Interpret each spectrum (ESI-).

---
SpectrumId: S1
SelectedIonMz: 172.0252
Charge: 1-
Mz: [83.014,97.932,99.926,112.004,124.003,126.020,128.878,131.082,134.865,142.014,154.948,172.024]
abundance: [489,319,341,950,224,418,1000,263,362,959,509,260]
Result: Best ion formula, uncertain: C6H6NO5-. tR 1.5 min. Energy setting: 57.
Peak formulas, by exact mass: 83.014: C4H3O2- (C2H3NO3 lost); 112.004: C4H2NO3- (C2H4O2 lost); 126.020: C5H4NO3- (CH2O2 lost); 142.014: C5H4NO4- (CH2O lost); 172.024: C6H6NO5- precursor

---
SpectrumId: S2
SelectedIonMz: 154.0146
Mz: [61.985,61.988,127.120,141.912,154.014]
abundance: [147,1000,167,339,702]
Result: Best ion formula, uncertain: C6H4NO4-. tR 1.5 min. Energy setting: 57.

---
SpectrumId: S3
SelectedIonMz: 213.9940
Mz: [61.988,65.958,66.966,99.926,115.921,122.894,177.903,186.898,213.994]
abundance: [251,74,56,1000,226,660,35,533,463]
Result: Reads as inorganic or metal-containing ion. tR 1.7 min. Energy setting: 57.

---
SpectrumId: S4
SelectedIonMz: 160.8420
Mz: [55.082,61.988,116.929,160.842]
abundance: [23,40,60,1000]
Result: Reads as inorganic or metal-containing ion. A better scan would help confirm this. tR 1.9 min. Energy setting: 57.

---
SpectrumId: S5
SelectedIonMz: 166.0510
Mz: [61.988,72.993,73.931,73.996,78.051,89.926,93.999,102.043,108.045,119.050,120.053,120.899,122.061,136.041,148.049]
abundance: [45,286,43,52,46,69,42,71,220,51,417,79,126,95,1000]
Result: Best ion formula, uncertain: C8H8NO3-. The call may need more than this one scan. Some main peaks are unassigned, so the spectrum may be mixed. The spectrum may be mixed. tR 2.0 min. Energy setting: 57.

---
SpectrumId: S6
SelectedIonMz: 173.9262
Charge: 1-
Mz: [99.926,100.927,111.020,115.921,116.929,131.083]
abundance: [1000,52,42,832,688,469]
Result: Reads as metal adduct ion. tR 2.3 min. Energy setting: 57.

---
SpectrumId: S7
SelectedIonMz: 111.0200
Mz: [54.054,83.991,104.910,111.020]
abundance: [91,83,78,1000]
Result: Best ion formula, uncertain: C4H3N2O2-. tR 3.2 min. Energy setting: 57.

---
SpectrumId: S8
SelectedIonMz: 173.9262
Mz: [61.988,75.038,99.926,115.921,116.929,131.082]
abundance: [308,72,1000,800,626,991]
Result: Reads as metal adduct ion. tR 4.1 min. Energy setting: 57.

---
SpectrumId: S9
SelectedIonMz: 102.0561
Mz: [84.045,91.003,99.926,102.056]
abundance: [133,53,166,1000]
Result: Likely formula C4H9NO2 ([M-H]-, ion C4H8NO2-). tR 4.2 min. Energy setting: 57.

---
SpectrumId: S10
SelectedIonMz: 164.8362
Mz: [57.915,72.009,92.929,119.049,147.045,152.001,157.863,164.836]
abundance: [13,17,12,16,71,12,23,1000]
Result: Reads as inorganic or metal-containing ion. A better scan would help confirm this. tR 5.9 min. Energy setting: 57.

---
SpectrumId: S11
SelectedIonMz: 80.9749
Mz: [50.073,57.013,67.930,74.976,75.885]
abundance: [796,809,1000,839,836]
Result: Reads as inorganic or metal-containing ion. tR 6.6 min. Energy setting: 57.

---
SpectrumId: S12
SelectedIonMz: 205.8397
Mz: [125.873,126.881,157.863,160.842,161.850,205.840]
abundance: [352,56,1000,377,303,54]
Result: Reads as inorganic or metal-containing ion. tR 6.8 min. Energy setting: 57.

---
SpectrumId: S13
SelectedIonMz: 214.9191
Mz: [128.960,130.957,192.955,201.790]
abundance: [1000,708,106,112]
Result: Reads as inorganic or metal-containing ion. tR 6.9 min. Energy setting: 57.

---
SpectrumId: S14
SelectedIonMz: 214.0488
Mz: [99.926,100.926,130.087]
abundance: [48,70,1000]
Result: Composition C10H9NNaO3-; not identified further. Another ion of the same compound would help confirm this. Some main peaks are unassigned, so the spectrum may be mixed. tR 6.9 min. Energy setting: 57.

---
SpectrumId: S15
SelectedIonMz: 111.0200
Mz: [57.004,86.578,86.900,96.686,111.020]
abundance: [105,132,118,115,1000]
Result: Composition C4H3N2O2-; not identified further. May be an in-source fragment. tR 7.3 min. Energy setting: 57.

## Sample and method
Study organism: Eggerthella lenta
Acquired on: Thermo Q Exactive HF hybrid Orbitrap
Run details: chromatography: HILIC; ACQUITY UPLC BEH Amide (150 x 2.1mm,1.7um); material: Bacterial culture supernatant
Dataset: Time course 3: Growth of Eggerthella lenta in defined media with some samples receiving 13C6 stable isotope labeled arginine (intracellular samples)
